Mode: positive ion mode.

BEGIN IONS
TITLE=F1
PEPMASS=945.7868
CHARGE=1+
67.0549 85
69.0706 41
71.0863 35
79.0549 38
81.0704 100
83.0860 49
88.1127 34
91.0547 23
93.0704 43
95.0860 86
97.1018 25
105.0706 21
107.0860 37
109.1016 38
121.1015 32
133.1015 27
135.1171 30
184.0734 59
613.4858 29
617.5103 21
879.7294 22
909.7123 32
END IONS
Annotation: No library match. Formula: undetermined. Fragments with one fitting formula: 135.1171 C10H15+, 133.1015 C10H13+, 121.1015 C9H13+, 109.1016 C8H13+, 107.0860 C8H11+, 105.0706 C8H9+, 97.1018 C7H13+, 95.0860 C7H11+, 93.0704 C7H9+, 91.0547 C7H7+, 88.1127 C5H14N+, 83.0860 C6H11+, 81.0704 C6H9+, 79.0549 C6H7+, 71.0863 C5H11+, 69.0706 C5H9+, 67.0549 C5H7+. Commonly read as 91.0547 (benzyl or tropylium), though other structures fit. Observed at 11.6 min.

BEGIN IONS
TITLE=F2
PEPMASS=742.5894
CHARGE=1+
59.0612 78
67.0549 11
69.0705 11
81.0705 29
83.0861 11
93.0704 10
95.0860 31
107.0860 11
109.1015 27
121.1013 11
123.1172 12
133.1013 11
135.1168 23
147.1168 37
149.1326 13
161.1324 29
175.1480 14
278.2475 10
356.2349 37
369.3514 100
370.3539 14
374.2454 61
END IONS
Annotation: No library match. Formula: undetermined. Fragments with one fitting formula: 149.1326 C11H17+, 135.1168 C10H15+, 133.1013 C10H13+, 123.1172 C9H15+, 121.1013 C9H13+, 109.1015 C8H13+, 107.0860 C8H11+, 95.0860 C7H11+, 93.0704 C7H9+, 83.0861 C6H11+, 81.0705 C6H9+, 69.0705 C5H9+, 67.0549 C5H7+, 59.0612 C2H7N2+. Observed at 11.6 min.

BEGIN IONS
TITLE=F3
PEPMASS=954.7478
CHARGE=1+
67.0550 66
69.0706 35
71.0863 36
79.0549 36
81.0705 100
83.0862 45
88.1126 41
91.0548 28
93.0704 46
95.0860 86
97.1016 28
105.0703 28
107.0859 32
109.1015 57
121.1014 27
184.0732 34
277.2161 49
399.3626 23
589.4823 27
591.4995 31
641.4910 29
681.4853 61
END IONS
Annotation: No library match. Formula: undetermined. Fragments with one fitting formula: 121.1014 C9H13+, 109.1015 C8H13+, 107.0859 C8H11+, 105.0703 C8H9+, 97.1016 C7H13+, 95.0860 C7H11+, 93.0704 C7H9+, 91.0548 C7H7+, 88.1126 C5H14N+, 83.0862 C6H11+, 81.0705 C6H9+, 79.0549 C6H7+, 71.0863 C5H11+, 69.0706 C5H9+, 67.0550 C5H7+. Commonly read as 91.0548 (benzyl or tropylium), though other structures fit. Observed at 11.6 min.

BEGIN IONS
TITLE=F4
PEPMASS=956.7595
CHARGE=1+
67.0550 65 C5H7+
69.0706 41 C5H9+
71.0863 35 C5H11+
79.0549 46 C6H7+
81.0705 93 C6H9+
83.0861 38 C6H11+
88.1127 70 C5H14N+
91.0547 27 C7H7+
93.0704 55 C7H9+
95.0860 100 C7H11+
97.1017 29 C7H13+
105.0704 27 C8H9+
107.0860 43 C8H11+
109.1015 49 C8H13+
121.1013 41 C9H13+
135.1167 26 C10H15+
184.0735 28
243.2110 23
261.2213 63
573.4898 32
643.5049 40
665.4922 30 C38H67NO8+•
END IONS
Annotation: Best ion formula, uncertain: C56H103NNaO9+. This ion alone may not settle the call. Confidence 0.57. Observed at 11.6 min.

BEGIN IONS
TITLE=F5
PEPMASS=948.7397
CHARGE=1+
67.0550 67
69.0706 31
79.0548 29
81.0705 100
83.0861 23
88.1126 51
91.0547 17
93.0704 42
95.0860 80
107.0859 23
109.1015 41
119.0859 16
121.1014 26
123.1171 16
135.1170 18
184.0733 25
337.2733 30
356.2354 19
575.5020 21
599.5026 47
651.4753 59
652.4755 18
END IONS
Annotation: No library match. Formula: undetermined. Fragments with one fitting formula: 135.1170 C10H15+, 123.1171 C9H15+, 121.1014 C9H13+, 119.0859 C9H11+, 109.1015 C8H13+, 107.0859 C8H11+, 95.0860 C7H11+, 93.0704 C7H9+, 91.0547 C7H7+, 88.1126 C5H14N+, 83.0861 C6H11+, 81.0705 C6H9+, 79.0548 C6H7+, 69.0706 C5H9+, 67.0550 C5H7+. Commonly read as 91.0547 (benzyl or tropylium), though other structures fit. Observed at 11.6 min.

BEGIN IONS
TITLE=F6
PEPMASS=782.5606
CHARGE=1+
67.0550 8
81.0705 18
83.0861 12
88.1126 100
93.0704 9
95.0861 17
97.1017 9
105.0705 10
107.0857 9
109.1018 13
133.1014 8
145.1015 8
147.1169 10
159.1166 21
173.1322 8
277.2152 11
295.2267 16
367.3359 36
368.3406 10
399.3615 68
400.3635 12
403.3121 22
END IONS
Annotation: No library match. Formula: undetermined. Fragments with one fitting formula: 147.1169 C11H15+, 145.1015 C11H13+, 133.1014 C10H13+, 109.1018 C8H13+, 107.0857 C8H11+, 105.0705 C8H9+, 97.1017 C7H13+, 95.0861 C7H11+, 93.0704 C7H9+, 88.1126 C5H14N+, 83.0861 C6H11+, 81.0705 C6H9+, 67.0550 C5H7+. Observed at 11.6 min.

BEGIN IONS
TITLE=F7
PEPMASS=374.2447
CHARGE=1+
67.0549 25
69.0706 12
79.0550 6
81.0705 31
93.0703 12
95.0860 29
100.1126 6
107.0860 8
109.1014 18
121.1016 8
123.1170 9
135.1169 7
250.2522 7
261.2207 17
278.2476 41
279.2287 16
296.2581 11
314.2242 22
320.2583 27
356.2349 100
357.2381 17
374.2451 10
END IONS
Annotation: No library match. Candidate ion formulas, none certain: C19H37NO4P+ (84% of fragment height); C20H37ClNO3+ (91% of fragment height). Top candidate: [M+H]+ of C19H36NO4P. Under C19H37NO4P+: fragment formulas: 356.2349 C19H35NO3P+, 278.2476 C18H32NO+, 261.2207 C18H29O+, 250.2522 C17H32N+, 135.1169 C10H15+, 123.1170 C9H15+, 121.1016 C9H13+, 109.1014 C8H13+, 107.0860 C8H11+, 100.1126 C6H14N+, 95.0860 C7H11+, 93.0703 C7H9+, 81.0705 C6H9+, 79.0550 C6H7+, 69.0706 C5H9+, 67.0549 C5H7+. Precursor loses H2O to 356.2349, C2H4O2 to 314.2242. Observed at 11.6 min.

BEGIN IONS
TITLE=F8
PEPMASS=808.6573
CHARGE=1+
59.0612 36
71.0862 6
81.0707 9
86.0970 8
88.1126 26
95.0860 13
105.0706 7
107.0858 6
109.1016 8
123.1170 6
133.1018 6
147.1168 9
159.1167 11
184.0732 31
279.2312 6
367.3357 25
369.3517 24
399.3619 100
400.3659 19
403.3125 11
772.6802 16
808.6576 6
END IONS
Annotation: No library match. Formula: undetermined. Precursor loses HCl to 772.6802. Fragments with one fitting formula: 147.1168 C11H15+, 133.1018 C10H13+, 123.1170 C9H15+, 109.1016 C8H13+, 107.0858 C8H11+, 105.0706 C8H9+, 95.0860 C7H11+, 88.1126 C5H14N+, 86.0970 C5H12N+, 81.0707 C6H9+, 71.0862 C5H11+, 59.0612 C2H7N2+. Observed at 11.6 min.

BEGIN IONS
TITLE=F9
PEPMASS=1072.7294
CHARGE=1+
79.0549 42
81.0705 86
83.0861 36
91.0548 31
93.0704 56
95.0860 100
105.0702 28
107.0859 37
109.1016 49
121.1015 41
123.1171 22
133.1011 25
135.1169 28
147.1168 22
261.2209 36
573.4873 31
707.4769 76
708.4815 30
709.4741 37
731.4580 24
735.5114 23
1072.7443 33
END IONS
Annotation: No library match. Formula: undetermined. Fragments with one fitting formula: 135.1169 C10H15+, 133.1011 C10H13+, 123.1171 C9H15+, 121.1015 C9H13+, 109.1016 C8H13+, 107.0859 C8H11+, 105.0702 C8H9+, 95.0860 C7H11+, 93.0704 C7H9+, 91.0548 C7H7+, 83.0861 C6H11+, 81.0705 C6H9+, 79.0549 C6H7+. Commonly read as 91.0548 (benzyl or tropylium), though other structures fit. Observed at 11.6 min.

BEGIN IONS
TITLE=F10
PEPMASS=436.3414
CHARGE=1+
57.0707 7 C4H9+
71.0862 17 C5H11+
88.1125 3
95.0861 2
113.1328 3
149.0233 100 C8H5O3+
150.0265 5
167.0338 16 C8H7O4+
279.1588 6 C16H23O4+ (C10H23N lost)
436.3414 3 precursor
END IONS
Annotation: Ion C26H46NO4+, likely [M+NH4]+ of C26H42O4; structure open. Likely class: Benzene and substituted derivatives. Confidence 0.92. Observed at 11.6 min.
Candidates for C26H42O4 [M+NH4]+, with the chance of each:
- Dinonyl phthalate, CCCCCCCCCOC(=O)c1ccccc1C(=O)OCCCCCCCCC, p=11%
- Octyl decyl phthalate, CCCCCCCCCCOC(=O)c1ccccc1C(=O)OCCCCCCCC, p=5%
- 1-O-heptyl 2-O-undecyl benzene-1,2-dicarboxylate, CCCCCCCCCCCOC(=O)c1ccccc1C(=O)OCCCCCCC, p=4%
- bis(2-ethylheptyl) benzene-1,2-dicarboxylate, CCCCCC(CC)COC(=O)c1ccccc1C(=O)OCC(CC)CCCCC, p=3%
- not listed, p=77%

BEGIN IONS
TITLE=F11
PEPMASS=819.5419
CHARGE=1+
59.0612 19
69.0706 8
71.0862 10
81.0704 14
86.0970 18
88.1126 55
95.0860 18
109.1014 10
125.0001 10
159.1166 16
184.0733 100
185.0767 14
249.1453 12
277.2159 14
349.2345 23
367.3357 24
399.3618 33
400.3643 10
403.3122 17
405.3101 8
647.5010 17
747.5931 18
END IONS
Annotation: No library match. Formula: undetermined. Fragments with one fitting formula: 109.1014 C8H13+, 95.0860 C7H11+, 88.1126 C5H14N+, 86.0970 C5H12N+, 81.0704 C6H9+, 71.0862 C5H11+, 69.0706 C5H9+, 59.0612 C2H7N2+. Observed at 11.5 min.

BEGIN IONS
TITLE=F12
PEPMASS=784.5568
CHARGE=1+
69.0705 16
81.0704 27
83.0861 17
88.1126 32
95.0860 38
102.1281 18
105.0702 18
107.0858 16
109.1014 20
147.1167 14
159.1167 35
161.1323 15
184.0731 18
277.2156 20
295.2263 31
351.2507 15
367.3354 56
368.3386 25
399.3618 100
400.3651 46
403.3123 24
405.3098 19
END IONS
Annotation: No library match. Formula: undetermined. Fragments with one fitting formula: 109.1014 C8H13+, 107.0858 C8H11+, 105.0702 C8H9+, 102.1281 C6H16N+, 95.0860 C7H11+, 88.1126 C5H14N+, 83.0861 C6H11+, 81.0704 C6H9+, 69.0705 C5H9+. Observed at 11.6 min.

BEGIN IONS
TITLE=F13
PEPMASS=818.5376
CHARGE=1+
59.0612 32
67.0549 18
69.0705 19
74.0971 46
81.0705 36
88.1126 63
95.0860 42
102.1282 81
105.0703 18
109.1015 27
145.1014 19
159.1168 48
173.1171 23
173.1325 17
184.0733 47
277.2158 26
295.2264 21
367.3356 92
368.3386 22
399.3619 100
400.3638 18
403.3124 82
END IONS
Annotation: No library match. Formula: undetermined. Fragments with one fitting formula: 145.1014 C11H13+, 109.1015 C8H13+, 105.0703 C8H9+, 102.1282 C6H16N+, 95.0860 C7H11+, 88.1126 C5H14N+, 81.0705 C6H9+, 74.0971 C4H12N+, 69.0705 C5H9+, 67.0549 C5H7+, 59.0612 C2H7N2+. Observed at 11.6 min.

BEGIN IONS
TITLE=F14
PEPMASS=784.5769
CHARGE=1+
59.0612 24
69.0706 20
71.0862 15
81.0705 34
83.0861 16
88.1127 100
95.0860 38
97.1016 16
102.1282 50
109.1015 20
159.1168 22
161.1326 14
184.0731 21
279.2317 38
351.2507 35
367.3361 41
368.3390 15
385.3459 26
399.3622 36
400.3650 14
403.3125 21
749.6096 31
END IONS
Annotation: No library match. Formula: undetermined. Fragments with one fitting formula: 161.1326 C12H17+, 159.1168 C12H15+, 109.1015 C8H13+, 102.1282 C6H16N+, 97.1016 C7H13+, 95.0860 C7H11+, 88.1127 C5H14N+, 83.0861 C6H11+, 81.0705 C6H9+, 71.0862 C5H11+, 69.0706 C5H9+, 59.0612 C2H7N2+. Observed at 11.6 min.

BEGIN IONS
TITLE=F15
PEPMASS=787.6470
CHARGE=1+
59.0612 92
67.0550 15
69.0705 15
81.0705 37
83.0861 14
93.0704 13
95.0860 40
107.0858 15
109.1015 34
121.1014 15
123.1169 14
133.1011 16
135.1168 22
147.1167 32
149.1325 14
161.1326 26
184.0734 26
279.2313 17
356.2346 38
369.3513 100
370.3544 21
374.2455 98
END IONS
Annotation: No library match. Formula: undetermined. Fragments with one fitting formula: 161.1326 C12H17+, 149.1325 C11H17+, 135.1168 C10H15+, 123.1169 C9H15+, 121.1014 C9H13+, 109.1015 C8H13+, 107.0858 C8H11+, 95.0860 C7H11+, 93.0704 C7H9+, 83.0861 C6H11+, 81.0705 C6H9+, 69.0705 C5H9+, 67.0550 C5H7+, 59.0612 C2H7N2+. Observed at 11.6 min.

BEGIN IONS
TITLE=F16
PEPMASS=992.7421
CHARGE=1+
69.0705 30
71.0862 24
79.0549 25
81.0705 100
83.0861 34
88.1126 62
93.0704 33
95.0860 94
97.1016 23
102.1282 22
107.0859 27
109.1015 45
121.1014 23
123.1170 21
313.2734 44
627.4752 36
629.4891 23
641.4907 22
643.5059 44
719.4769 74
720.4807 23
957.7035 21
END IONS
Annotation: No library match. Formula: undetermined. Fragments with one fitting formula: 123.1170 C9H15+, 121.1014 C9H13+, 109.1015 C8H13+, 107.0859 C8H11+, 102.1282 C6H16N+, 97.1016 C7H13+, 95.0860 C7H11+, 93.0704 C7H9+, 88.1126 C5H14N+, 83.0861 C6H11+, 81.0705 C6H9+, 79.0549 C6H7+, 71.0862 C5H11+, 69.0705 C5H9+. Observed at 11.6 min.

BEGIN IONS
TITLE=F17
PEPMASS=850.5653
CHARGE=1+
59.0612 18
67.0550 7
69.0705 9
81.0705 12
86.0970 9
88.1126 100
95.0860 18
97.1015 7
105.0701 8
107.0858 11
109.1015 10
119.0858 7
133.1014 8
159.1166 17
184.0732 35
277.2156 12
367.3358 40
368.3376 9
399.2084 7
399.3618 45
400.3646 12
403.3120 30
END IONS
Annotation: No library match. Formula: undetermined. Fragments with one fitting formula: 133.1014 C10H13+, 119.0858 C9H11+, 109.1015 C8H13+, 107.0858 C8H11+, 105.0701 C8H9+, 97.1015 C7H13+, 95.0860 C7H11+, 88.1126 C5H14N+, 86.0970 C5H12N+, 81.0705 C6H9+, 69.0705 C5H9+, 67.0550 C5H7+, 59.0612 C2H7N2+. Observed at 11.6 min.

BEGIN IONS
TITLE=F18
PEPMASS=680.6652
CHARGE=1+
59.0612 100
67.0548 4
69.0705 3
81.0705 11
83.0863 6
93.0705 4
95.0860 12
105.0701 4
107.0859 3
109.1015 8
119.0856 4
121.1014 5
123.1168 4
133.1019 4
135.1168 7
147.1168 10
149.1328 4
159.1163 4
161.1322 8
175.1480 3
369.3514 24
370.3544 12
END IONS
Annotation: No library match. Candidate ion formulas, none certain: C42H86N3O3+ (100% of fragment height). Fragments with one fitting formula: 135.1168 C10H15+, 109.1015 C8H13+, 95.0860 C7H11+, 83.0863 C6H11+, 81.0705 C6H9+, 59.0612 C2H7N2+. Observed at 11.5 min.

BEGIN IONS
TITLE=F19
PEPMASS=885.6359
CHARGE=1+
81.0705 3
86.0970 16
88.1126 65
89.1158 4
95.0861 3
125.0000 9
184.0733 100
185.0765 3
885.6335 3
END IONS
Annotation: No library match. Formula: undetermined. Fragments with one fitting formula: 88.1126 C5H14N+, 86.0970 C5H12N+. Observed at 11.6 min.

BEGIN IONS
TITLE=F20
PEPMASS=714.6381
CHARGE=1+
67.0549 6 C5H7+
69.0706 7 C5H9+
71.0863 6 C5H11+
81.0705 17 C6H9+
83.0861 10 C6H11+
93.0704 6 C7H9+
95.0860 20 C7H11+
97.1016 6 C7H13+
105.0702 6 C8H9+
107.0858 7 C8H11+
109.1015 17 C8H13+
121.1013 9 C9H13+
123.1170 7 C9H15+
133.1013 7 C10H13+
135.1169 17 C10H15+
147.1168 27 C11H15+
149.1325 8 C11H17+
161.1324 22 C12H17+
175.1480 9 C13H19+
215.1793 6 C16H23+
369.3513 100 C27H45+
370.3546 19
END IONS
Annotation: Best ion formula, uncertain: C46H84NO4+. Confidence 0.76. Observed at 11.5 min.

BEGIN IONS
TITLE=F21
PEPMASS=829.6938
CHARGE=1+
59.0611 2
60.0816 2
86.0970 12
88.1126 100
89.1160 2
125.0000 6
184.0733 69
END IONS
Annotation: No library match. Formula: undetermined. Fragments with one fitting formula: 88.1126 C5H14N+, 86.0970 C5H12N+. Observed at 11.6 min.

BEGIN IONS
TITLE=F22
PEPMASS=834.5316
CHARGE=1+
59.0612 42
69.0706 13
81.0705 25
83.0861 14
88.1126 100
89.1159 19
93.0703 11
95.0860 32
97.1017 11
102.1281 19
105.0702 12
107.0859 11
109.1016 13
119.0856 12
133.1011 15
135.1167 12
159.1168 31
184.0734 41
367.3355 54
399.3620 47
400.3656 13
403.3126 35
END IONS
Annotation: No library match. Formula: undetermined. Fragments with one fitting formula: 133.1011 C10H13+, 119.0856 C9H11+, 109.1016 C8H13+, 107.0859 C8H11+, 105.0702 C8H9+, 102.1281 C6H16N+, 97.1017 C7H13+, 95.0860 C7H11+, 93.0703 C7H9+, 88.1126 C5H14N+, 83.0861 C6H11+, 81.0705 C6H9+, 69.0706 C5H9+, 59.0612 C2H7N2+. Observed at 11.6 min.

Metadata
Source: Homo sapiens
Preparation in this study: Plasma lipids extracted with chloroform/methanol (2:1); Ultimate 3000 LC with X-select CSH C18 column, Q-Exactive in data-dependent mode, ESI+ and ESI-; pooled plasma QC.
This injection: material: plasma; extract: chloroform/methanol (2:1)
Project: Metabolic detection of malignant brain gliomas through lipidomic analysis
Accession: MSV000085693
